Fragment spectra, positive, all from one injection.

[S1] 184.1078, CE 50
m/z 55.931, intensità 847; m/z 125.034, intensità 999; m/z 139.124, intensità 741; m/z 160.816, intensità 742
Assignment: Best ion formula, uncertain: C8H14N3O2+. Some main peaks are unassigned, so the spectrum may be mixed. The spectrum may be mixed. It comes off at 276 s.

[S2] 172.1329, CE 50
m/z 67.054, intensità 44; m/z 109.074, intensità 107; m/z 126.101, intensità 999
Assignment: Ion formula C9H18NO2+; adduct and structure open. A better scan would help confirm this. Some main peaks are unassigned, so the spectrum may be mixed. The spectrum may be mixed. It comes off at 275 s.

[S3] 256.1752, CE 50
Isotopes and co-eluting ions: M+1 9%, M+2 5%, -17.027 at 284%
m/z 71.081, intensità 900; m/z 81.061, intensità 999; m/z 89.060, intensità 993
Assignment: Ion formula C10H26NO6+; adduct and structure open. This ion alone may not settle the call. It comes off at 273 s.

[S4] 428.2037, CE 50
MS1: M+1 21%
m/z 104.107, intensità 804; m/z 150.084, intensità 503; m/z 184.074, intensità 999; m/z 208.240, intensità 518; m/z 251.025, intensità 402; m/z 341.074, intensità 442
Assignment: Ion formula C17H35NO9P+; adduct and structure open. A better scan would help confirm this. It comes off at 273 s.

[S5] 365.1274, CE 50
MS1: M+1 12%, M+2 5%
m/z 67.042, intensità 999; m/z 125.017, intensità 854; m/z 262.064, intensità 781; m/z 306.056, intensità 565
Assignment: Likely formula C16H20N4O4S ([M+H]+, ion C16H21N4O4S+). Estimated probability 0.88. It comes off at 276 s.
Peak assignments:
  262.064 = C12H12N3O2S+ (loss of C4H9NO2)
  125.017 = C5H5N2S+
Candidates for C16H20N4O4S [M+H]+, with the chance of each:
  Hydroxytorasemide, CC(C)NC(=O)NS(=O)(=O)c1cnccc1Nc1cccc(CO)c1 27%
  4'-hydroxy torasemide, Cc1cc(Nc2ccncc2S(=O)(=O)NC(=O)NC(C)C)ccc1O 18%
  none of these 55%

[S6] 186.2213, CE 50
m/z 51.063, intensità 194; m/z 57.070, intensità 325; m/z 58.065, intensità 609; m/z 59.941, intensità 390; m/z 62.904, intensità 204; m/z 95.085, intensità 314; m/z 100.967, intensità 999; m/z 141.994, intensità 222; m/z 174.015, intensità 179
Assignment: Ion formula C12H28N+; adduct and structure open. A better scan would help confirm this. The spectrum may be mixed. It comes off at 275 s.

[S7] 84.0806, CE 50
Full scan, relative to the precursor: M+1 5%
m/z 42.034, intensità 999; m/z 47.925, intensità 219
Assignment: Ion formula C5H10N+; adduct and structure open. A better scan would help confirm this. Estimated probability 0.98. It comes off at 273 s.
Peak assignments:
  42.034 = C2H4N+ (loss of C3H6)

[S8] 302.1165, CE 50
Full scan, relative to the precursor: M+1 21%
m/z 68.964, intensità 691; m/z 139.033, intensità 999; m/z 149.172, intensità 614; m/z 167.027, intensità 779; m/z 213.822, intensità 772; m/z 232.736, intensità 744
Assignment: Best ion formula, uncertain: C12H20N3O4S+. A better scan would help confirm this. Some main peaks are unassigned, so the spectrum may be mixed. It comes off at 275 s.

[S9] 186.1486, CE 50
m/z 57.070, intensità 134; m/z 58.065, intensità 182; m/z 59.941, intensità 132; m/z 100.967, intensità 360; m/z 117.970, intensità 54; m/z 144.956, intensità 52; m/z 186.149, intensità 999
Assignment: Best ion formula, uncertain: C10H20NO2+. The spectrum may be mixed. It comes off at 276 s.

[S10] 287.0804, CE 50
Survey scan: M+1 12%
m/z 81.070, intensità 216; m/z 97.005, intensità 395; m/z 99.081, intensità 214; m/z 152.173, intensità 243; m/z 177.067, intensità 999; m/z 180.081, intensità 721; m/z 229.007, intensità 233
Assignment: Best ion formula, uncertain: C9H21O6P2+. Estimated probability 0.70. It comes off at 274 s.
Peak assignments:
  177.067 = C7H14O3P+ (loss of C2H7O3P)
  99.081 = C6H11O+ (loss of C3H10O5P2)
  97.005 = CH6O3P+ (loss of C8H15O3P)
  81.070 = C6H9+
Candidates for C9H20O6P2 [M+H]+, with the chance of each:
  CCC1(COP(C)(=O)OC)COP(C)(=O)OC1 37%
  none of these 63%

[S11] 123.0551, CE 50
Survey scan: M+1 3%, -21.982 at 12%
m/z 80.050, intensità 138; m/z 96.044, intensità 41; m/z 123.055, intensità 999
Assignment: Tentatively Nicotinamide, NC(=O)c1cccnc1 or a related isomer (C6H6N2O, [M+H]+). Class: Pyridines and derivatives. Estimated probability 0.62. It comes off at 273 s.
Peak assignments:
  123.055 = precursor
  96.044 = C5H6NO+ (loss of HCN)
  80.050 = C5H6N+ (loss of HNCO)
Candidates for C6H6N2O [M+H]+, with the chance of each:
  Nicotinamide, NC(=O)c1cccnc1 47%
  Isonicotinamide, NC(=O)c1ccncc1 8%
  none of these 45%

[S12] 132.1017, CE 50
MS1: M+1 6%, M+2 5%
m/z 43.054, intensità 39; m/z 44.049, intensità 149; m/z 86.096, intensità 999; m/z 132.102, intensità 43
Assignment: Likely Leucine, CC(C)CC(N)C(=O)O or a close isomer (C6H13NO2, [M+H]+). Class: Carboxylic acids and derivatives. Estimated probability 0.83. It comes off at 273 s.
Peak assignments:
  132.102 = precursor
  86.096 = C5H12N+ (loss of CH2O2)
  44.049 = C2H6N+ (loss of C4H8O2)
Candidates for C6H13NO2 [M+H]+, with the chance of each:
  Leucine, CC(C)CC(N)C(=O)O 83%
  none of these 17%

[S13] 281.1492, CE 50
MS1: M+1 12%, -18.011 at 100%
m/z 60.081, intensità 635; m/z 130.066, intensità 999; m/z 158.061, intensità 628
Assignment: Best ion formula, uncertain: C14H21N2O4+. This ion alone may not settle the call. Estimated probability 0.78. It comes off at 276 s.
Peak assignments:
  130.066 = C9H8N+ (loss of C5H13NO4)
  60.081 = C3H10N+

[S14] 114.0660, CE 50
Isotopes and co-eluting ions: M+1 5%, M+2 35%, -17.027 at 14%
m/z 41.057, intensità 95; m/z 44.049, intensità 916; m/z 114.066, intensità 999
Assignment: Likely formula C4H7N3O ([M+H]+, ion C4H8N3O+). A better scan would help confirm this. Estimated probability 0.78. It comes off at 276 s.
Peak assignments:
  114.066 = precursor
  44.049 = C2H6N+ (loss of C2H2N2O)
Candidates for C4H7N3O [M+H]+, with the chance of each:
  Creatinine, CN1CC(=O)NC1=N 33%
  none of these 67%

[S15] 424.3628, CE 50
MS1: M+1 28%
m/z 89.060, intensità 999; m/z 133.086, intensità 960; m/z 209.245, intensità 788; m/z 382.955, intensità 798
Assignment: Likely Laureth-5, CCCCCCCCCCCCOCCOCCOCCOCCOCCO or a close isomer (C22H46O6, [M+NH4]+). A better scan would help confirm this. Estimated probability 0.77. It comes off at 276 s.
Candidates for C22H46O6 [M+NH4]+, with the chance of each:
  Laureth-5, CCCCCCCCCCCCOCCOCCOCCOCCOCCO 77%
  none of these 23%

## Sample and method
Organism or sample type: Homo sapiens (uninfected)
Mass spectrometer: Thermo Orbitrap Exploris 240
Time: 8 h
Health: uninfected
Material: red blood cells
Treatment: vehicle (DMSO)
Sample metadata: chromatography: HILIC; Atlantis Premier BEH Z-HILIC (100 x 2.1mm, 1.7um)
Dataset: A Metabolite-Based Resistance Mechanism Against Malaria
